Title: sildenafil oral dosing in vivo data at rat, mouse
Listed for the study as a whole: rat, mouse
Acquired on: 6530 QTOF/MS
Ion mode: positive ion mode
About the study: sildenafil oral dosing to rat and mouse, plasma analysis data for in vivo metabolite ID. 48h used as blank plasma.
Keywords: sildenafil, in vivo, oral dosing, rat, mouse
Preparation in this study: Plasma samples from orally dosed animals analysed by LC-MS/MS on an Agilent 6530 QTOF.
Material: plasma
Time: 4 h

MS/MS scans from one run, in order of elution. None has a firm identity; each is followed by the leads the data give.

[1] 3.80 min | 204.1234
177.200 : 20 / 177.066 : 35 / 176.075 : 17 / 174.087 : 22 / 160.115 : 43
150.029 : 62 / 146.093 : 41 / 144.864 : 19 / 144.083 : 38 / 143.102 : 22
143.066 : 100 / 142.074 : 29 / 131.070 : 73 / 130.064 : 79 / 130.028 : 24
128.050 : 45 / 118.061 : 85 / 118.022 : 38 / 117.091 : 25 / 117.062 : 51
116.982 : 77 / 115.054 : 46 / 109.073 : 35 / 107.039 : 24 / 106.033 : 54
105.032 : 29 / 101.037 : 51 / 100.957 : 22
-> Small ions: 146.093 C5H12N3O2+, 117.091 C6H13O2+.

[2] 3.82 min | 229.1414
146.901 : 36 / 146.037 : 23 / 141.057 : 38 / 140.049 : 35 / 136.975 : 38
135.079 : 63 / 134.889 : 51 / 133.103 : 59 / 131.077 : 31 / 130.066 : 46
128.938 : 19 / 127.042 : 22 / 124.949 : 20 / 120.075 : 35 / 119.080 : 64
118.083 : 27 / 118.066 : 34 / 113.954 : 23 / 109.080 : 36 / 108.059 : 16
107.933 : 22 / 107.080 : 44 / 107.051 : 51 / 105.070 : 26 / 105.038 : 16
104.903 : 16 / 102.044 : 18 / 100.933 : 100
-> Best ion formula, uncertain: C10H22NaO4+. Another ion of the same compound would help confirm this. Much of the strong signal is not assigned to this ion.

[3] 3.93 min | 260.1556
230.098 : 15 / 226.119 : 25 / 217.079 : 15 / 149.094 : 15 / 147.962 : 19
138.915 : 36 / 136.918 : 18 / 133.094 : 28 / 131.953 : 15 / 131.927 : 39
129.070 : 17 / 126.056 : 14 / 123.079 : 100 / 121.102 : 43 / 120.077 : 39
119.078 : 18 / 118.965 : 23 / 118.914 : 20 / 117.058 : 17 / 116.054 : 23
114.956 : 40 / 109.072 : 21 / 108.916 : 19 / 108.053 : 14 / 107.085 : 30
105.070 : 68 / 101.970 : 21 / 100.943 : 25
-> Not annotated.
